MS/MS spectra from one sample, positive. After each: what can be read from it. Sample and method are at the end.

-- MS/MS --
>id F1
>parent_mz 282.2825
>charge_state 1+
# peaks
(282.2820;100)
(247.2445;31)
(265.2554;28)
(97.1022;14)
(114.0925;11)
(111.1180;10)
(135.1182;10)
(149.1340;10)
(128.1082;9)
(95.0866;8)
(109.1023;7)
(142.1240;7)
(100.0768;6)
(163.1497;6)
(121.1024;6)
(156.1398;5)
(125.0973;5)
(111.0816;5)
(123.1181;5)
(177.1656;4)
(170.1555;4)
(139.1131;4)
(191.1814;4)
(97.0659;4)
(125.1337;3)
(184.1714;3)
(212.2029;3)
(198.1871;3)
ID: Probably FA 18:1 amide, C18H35NO, as [M+H]+. tR 80.9 min.
Peak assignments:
95.0866 = C7H11+
97.0659 = C6H9O+
97.1022 = C7H13+
100.0768 = C5H10NO+
109.1023 = C8H13+
111.0816 = C7H11O+
111.1180 = C8H15+
114.0925 = C6H12NO+
121.1024 = C9H13+
123.1181 = C9H15+
125.0973 = C8H13O+
125.1337 = C9H17+
128.1082 = C7H14NO+
135.1182 = C10H15+
139.1131 = C9H15O+
142.1240 = C8H16NO+
149.1340 = C11H17+
156.1398 = C9H18NO+
170.1555 = C10H20NO+
184.1714 = C11H22NO+ (C7H14 lost)
198.1871 = C12H24NO+ (C6H12 lost)
212.2029 = C13H26NO+ (C5H10 lost)
247.2445 = C18H31+ (H2O + NH3 lost)
265.2554 = C18H33O+ (NH3 lost)
282.2820 = C18H36NO+ (precursor)

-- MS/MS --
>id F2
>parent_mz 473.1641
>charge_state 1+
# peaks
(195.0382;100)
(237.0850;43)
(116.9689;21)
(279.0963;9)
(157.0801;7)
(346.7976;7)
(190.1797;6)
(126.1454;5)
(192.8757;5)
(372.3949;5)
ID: Tentative composition C23H26ClN4O5+. This scan alone may not settle the call. tR 85.0 min.

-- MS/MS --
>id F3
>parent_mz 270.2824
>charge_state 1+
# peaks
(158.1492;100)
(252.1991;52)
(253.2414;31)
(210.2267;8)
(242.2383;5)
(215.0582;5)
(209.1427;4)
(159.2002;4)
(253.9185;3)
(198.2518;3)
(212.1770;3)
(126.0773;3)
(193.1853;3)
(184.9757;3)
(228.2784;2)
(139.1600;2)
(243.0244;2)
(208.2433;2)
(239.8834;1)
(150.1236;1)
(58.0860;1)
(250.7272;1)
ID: Tentative composition C17H36NO+. This scan alone may not settle the call. Much of the strong signal is not assigned to this ion. tR 83.4 min.

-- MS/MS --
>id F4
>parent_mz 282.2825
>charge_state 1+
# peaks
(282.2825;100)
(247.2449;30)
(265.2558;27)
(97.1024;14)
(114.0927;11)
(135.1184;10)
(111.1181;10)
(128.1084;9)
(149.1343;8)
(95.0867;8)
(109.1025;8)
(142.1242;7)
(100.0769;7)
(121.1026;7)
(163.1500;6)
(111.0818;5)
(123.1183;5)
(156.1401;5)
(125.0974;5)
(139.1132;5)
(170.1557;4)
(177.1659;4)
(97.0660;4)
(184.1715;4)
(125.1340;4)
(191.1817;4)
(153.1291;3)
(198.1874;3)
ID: Probably FA 18:1 amide, C18H35NO, as [M+H]+. tR 78.8 min.
Peak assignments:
95.0867 = C7H11+
97.0660 = C6H9O+
97.1024 = C7H13+
100.0769 = C5H10NO+
109.1025 = C8H13+
111.0818 = C7H11O+
111.1181 = C8H15+
114.0927 = C6H12NO+
121.1026 = C9H13+
123.1183 = C9H15+
125.0974 = C8H13O+
125.1340 = C9H17+
128.1084 = C7H14NO+
135.1184 = C10H15+
139.1132 = C9H15O+
142.1242 = C8H16NO+
149.1343 = C11H17+
153.1291 = C10H17O+
156.1401 = C9H18NO+
170.1557 = C10H20NO+
184.1715 = C11H22NO+ (C7H14 lost)
198.1874 = C12H24NO+ (C6H12 lost)
247.2449 = C18H31+ (H2O + NH3 lost)
265.2558 = C18H33O+ (NH3 lost)
282.2825 = C18H36NO+ (precursor)

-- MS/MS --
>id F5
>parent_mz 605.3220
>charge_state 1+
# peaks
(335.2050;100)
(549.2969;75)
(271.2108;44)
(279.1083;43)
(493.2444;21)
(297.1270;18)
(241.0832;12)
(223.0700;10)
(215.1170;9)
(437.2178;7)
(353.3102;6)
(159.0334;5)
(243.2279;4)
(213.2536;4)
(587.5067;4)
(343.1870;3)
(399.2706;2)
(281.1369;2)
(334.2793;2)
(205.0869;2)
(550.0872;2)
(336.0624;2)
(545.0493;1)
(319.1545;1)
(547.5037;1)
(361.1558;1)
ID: Likely Bis (2,4-di-tert-butylphenyl) pentaerythritol diphosphite, CC(C)(C)c1ccc(OP2OCC3(CO2)COP(Oc2ccc(C(C)(C)C)cc2C(C)(C)C)OC3)c(C(C)(C)C)c1 (C33H50O6P2, [M+H]+). Class: Benzene and substituted derivatives. This scan alone may not settle the call. tR 83.8 min.
Structure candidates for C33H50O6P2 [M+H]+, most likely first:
Bis (2,4-di-tert-butylphenyl) pentaerythritol diphosphite, CC(C)(C)c1ccc(OP2OCC3(CO2)COP(Oc2ccc(C(C)(C)C)cc2C(C)(C)C)OC3)c(C(C)(C)C)c1, p=73%
something else, p=27%
Peak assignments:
159.0334 = C3H13O3P2+
271.2108 = C19H27O+
549.2969 = C30H47O5P2+ (C3H4O lost)

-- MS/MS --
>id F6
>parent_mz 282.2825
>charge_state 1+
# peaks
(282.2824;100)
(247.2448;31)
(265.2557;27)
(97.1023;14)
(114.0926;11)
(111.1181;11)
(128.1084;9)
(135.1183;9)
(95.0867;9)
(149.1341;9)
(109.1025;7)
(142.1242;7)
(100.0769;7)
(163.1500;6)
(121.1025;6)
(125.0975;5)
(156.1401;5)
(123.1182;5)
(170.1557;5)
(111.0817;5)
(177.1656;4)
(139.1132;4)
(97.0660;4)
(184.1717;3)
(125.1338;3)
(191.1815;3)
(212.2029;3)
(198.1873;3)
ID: Probably FA 18:1 amide, C18H35NO, as [M+H]+. tR 82.0 min.
Peak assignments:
95.0867 = C7H11+
97.0660 = C6H9O+
97.1023 = C7H13+
100.0769 = C5H10NO+
109.1025 = C8H13+
111.0817 = C7H11O+
111.1181 = C8H15+
114.0926 = C6H12NO+
121.1025 = C9H13+
123.1182 = C9H15+
125.0975 = C8H13O+
125.1338 = C9H17+
128.1084 = C7H14NO+
135.1183 = C10H15+
139.1132 = C9H15O+
142.1242 = C8H16NO+
149.1341 = C11H17+
156.1401 = C9H18NO+
170.1557 = C10H20NO+
184.1717 = C11H22NO+ (C7H14 lost)
198.1873 = C12H24NO+ (C6H12 lost)
212.2029 = C13H26NO+ (C5H10 lost)
247.2448 = C18H31+ (H2O + NH3 lost)
265.2557 = C18H33O+ (NH3 lost)
282.2824 = C18H36NO+ (precursor)

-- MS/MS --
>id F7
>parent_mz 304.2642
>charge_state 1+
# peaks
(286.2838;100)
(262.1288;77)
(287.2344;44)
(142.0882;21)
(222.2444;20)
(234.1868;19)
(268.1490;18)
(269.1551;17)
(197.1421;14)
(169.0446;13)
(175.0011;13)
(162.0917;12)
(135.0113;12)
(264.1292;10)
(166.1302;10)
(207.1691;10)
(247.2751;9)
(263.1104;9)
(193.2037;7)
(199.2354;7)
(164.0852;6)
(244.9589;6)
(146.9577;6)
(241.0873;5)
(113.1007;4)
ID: The ion is C18H35NNaO+. This ion alone may not settle the call. Much of the strong signal is not assigned to this ion. tR 79.7 min.

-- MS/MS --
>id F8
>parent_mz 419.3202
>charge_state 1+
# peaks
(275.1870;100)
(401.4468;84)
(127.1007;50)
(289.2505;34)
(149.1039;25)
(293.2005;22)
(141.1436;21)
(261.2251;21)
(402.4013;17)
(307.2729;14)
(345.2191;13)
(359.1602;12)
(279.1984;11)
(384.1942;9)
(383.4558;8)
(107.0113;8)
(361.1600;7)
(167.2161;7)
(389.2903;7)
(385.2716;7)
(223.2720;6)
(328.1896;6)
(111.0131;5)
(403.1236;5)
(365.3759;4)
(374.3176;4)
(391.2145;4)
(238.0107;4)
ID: Tentative composition C26H43O4+. This scan alone may not settle the call. Much of the strong signal is not assigned to this ion. tR 79.8 min.

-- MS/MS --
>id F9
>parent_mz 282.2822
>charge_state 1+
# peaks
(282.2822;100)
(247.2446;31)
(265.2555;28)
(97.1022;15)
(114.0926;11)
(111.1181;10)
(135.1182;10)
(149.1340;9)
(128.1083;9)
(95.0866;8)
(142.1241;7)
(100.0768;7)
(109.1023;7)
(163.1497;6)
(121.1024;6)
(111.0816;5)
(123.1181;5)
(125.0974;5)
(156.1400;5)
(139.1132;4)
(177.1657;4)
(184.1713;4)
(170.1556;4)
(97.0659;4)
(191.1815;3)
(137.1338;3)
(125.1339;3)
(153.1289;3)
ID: Probably FA 18:1 amide, C18H35NO, as [M+H]+. tR 83.1 min.
Peak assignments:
95.0866 = C7H11+
97.0659 = C6H9O+
97.1022 = C7H13+
100.0768 = C5H10NO+
109.1023 = C8H13+
111.0816 = C7H11O+
111.1181 = C8H15+
114.0926 = C6H12NO+
121.1024 = C9H13+
123.1181 = C9H15+
125.0974 = C8H13O+
125.1339 = C9H17+
128.1083 = C7H14NO+
135.1182 = C10H15+
137.1338 = C10H17+
139.1132 = C9H15O+
142.1241 = C8H16NO+
149.1340 = C11H17+
153.1289 = C10H17O+
156.1400 = C9H18NO+
170.1556 = C10H20NO+
184.1713 = C11H22NO+ (C7H14 lost)
247.2446 = C18H31+ (H2O + NH3 lost)
265.2555 = C18H33O+ (NH3 lost)
282.2822 = C18H36NO+ (precursor)

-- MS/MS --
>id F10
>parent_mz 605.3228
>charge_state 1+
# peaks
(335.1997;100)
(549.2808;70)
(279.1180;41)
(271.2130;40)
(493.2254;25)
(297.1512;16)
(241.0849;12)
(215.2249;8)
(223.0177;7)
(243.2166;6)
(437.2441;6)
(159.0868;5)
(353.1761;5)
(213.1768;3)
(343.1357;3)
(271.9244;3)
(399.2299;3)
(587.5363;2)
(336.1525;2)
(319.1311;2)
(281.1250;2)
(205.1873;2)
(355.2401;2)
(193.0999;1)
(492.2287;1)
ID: The ion is C33H51O6P2+. This scan alone may not settle the call. tR 79.4 min.

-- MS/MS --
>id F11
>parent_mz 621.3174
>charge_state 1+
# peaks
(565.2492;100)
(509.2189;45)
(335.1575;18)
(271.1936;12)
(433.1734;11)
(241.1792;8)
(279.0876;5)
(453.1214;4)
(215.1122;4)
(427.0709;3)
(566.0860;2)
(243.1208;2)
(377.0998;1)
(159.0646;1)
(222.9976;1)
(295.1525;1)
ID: Likely formula C33H50O7P2 ([M+H]+, ion C33H51O7P2+). Class: Benzene and substituted derivatives. This scan alone may not settle the call. tR 82.5 min.
Structure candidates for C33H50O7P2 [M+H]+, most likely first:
CC(C)(C)c1ccc(OP2OCC3(CO2)COP(=O)(Oc2ccc(C(C)(C)C)cc2C(C)(C)C)OC3)c(C(C)(C)C)c1, p=29%
CC(C)(C)c1ccc(OP2(=O)OCC3(CO2)COP(=O)(c2ccc(C(C)(C)C)cc2C(C)(C)C)OC3)c(C(C)(C)C)c1 (in silico), p=3%
something else, p=68%
Peak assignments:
271.1936 = C15H27O4+
433.1734 = C23H31O4P2+
565.2492 = C29H43O7P2+ (C4H8 lost)

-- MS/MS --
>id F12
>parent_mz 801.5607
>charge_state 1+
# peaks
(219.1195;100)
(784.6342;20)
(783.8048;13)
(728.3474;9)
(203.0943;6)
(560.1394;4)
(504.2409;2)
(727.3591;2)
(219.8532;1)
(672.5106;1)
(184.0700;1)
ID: Likely Irganox 3114, CC(C)(C)c1cc(Cn2c(=O)n(Cc3cc(C(C)(C)C)c(O)c(C(C)(C)C)c3)c(=O)n(Cc3cc(C(C)(C)C)c(O)c(C(C)(C)C)c3)c2=O)cc(C(C)(C)C)c1O (C48H69N3O6, [M+NH4]+). This scan alone may not settle the call. tR 83.1 min.
Structure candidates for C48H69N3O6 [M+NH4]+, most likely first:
Irganox 3114, CC(C)(C)c1cc(Cn2c(=O)n(Cc3cc(C(C)(C)C)c(O)c(C(C)(C)C)c3)c(=O)n(Cc3cc(C(C)(C)C)c(O)c(C(C)(C)C)c3)c2=O)cc(C(C)(C)C)c1O, p=70%
something else, p=30%
Peak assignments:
219.1195 = C17H15+

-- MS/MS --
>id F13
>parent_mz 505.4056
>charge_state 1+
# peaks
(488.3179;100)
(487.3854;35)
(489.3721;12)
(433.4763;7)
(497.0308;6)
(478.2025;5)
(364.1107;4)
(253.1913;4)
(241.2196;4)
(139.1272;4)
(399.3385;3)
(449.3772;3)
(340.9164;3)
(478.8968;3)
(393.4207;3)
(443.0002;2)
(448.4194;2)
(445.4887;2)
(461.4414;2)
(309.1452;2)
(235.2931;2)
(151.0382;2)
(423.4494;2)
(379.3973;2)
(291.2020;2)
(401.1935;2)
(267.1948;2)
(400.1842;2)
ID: Tentative composition C30H53N2O4+. This scan alone may not settle the call. tR 83.3 min.

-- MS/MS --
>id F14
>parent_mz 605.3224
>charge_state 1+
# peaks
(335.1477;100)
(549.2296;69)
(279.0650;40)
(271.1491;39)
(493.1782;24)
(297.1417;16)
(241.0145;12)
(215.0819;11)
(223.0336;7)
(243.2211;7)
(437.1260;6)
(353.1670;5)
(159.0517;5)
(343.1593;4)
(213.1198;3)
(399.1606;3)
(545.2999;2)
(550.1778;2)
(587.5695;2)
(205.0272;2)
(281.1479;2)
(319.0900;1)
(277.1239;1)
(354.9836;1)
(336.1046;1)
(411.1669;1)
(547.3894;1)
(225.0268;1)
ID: The ion is C33H51O6P2+. This scan alone may not settle the call. tR 84.8 min.

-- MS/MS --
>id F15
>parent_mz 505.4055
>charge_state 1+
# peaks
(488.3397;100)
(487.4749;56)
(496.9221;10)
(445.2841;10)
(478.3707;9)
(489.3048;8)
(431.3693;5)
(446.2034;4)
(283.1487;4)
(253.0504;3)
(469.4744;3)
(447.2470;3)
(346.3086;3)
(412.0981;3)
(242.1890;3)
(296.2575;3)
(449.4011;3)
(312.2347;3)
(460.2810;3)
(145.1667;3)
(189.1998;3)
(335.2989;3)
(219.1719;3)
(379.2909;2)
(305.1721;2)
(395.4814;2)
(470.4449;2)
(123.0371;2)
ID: Tentative composition C30H53N2O4+. This scan alone may not settle the call. Much of the strong signal is not assigned to this ion. tR 82.3 min.

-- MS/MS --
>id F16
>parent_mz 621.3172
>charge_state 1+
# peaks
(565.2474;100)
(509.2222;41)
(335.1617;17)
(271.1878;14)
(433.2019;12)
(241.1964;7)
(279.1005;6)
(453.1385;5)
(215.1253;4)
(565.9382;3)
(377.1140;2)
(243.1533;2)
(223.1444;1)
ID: Likely formula C33H50O7P2 ([M+H]+, ion C33H51O7P2+). Class: Benzene and substituted derivatives. This scan alone may not settle the call. tR 79.3 min.
Structure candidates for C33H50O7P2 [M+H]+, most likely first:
CC(C)(C)c1ccc(OP2OCC3(CO2)COP(=O)(Oc2ccc(C(C)(C)C)cc2C(C)(C)C)OC3)c(C(C)(C)C)c1, p=29%
CC(C)(C)c1ccc(OP2(=O)OCC3(CO2)COP(=O)(c2ccc(C(C)(C)C)cc2C(C)(C)C)OC3)c(C(C)(C)C)c1 (in silico), p=3%
something else, p=68%
Peak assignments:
241.1964 = C18H25+
509.2222 = C26H39O6P2+
565.2474 = C29H43O7P2+ (C4H8 lost)

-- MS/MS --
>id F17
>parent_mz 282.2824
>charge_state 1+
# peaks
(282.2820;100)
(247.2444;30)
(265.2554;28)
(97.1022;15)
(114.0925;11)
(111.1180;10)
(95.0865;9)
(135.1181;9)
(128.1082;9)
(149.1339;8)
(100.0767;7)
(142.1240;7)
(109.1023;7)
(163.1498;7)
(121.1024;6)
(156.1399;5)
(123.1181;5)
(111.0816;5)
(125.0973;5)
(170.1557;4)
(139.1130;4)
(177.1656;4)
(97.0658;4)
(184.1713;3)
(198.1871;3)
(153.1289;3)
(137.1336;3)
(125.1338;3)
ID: Probably FA 18:1 amide, C18H35NO, as [M+H]+. tR 84.2 min.
Peak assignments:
95.0865 = C7H11+
97.0658 = C6H9O+
97.1022 = C7H13+
100.0767 = C5H10NO+
109.1023 = C8H13+
111.0816 = C7H11O+
111.1180 = C8H15+
114.0925 = C6H12NO+
121.1024 = C9H13+
123.1181 = C9H15+
125.0973 = C8H13O+
125.1338 = C9H17+
128.1082 = C7H14NO+
135.1181 = C10H15+
137.1336 = C10H17+
139.1130 = C9H15O+
142.1240 = C8H16NO+
149.1339 = C11H17+
153.1289 = C10H17O+
156.1399 = C9H18NO+
170.1557 = C10H20NO+
184.1713 = C11H22NO+ (C7H14 lost)
198.1871 = C12H24NO+ (C6H12 lost)
247.2444 = C18H31+ (H2O + NH3 lost)
265.2554 = C18H33O+ (NH3 lost)
282.2820 = C18H36NO+ (precursor)

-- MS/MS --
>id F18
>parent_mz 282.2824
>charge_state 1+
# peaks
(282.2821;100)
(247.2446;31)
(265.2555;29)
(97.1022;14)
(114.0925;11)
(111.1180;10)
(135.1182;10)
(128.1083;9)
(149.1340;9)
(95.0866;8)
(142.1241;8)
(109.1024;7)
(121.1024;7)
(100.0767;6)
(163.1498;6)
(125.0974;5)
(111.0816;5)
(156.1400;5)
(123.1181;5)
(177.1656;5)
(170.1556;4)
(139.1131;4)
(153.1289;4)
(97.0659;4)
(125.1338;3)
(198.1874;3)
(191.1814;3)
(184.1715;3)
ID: Probably FA 18:1 amide, C18H35NO, as [M+H]+. tR 79.8 min.
Peak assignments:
95.0866 = C7H11+
97.0659 = C6H9O+
97.1022 = C7H13+
100.0767 = C5H10NO+
109.1024 = C8H13+
111.0816 = C7H11O+
111.1180 = C8H15+
114.0925 = C6H12NO+
121.1024 = C9H13+
123.1181 = C9H15+
125.0974 = C8H13O+
125.1338 = C9H17+
128.1083 = C7H14NO+
135.1182 = C10H15+
139.1131 = C9H15O+
142.1241 = C8H16NO+
149.1340 = C11H17+
153.1289 = C10H17O+
156.1400 = C9H18NO+
170.1556 = C10H20NO+
184.1715 = C11H22NO+ (C7H14 lost)
198.1874 = C12H24NO+ (C6H12 lost)
247.2446 = C18H31+ (H2O + NH3 lost)
265.2555 = C18H33O+ (NH3 lost)
282.2821 = C18H36NO+ (precursor)

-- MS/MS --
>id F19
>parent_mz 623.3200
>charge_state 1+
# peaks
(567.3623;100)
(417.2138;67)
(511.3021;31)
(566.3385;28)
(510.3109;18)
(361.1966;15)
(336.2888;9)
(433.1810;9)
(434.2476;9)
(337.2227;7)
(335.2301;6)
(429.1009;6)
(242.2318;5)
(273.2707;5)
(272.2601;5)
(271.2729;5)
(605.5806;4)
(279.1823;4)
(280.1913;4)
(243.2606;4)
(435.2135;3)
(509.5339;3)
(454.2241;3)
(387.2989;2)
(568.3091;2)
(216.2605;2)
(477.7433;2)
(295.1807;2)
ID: Tentative composition C33H51O7P2+. What was isolated is the M+2 isotope of that ion. tR 81.1 min.

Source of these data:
Species: Mus musculus
Instrument: LTQ Orbitrap Velos
Preparation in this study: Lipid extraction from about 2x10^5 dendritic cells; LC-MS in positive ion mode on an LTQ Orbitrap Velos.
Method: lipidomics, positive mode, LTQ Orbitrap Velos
Time: 0 h
Treatment: untreated
Material: dendritic cells
Dataset: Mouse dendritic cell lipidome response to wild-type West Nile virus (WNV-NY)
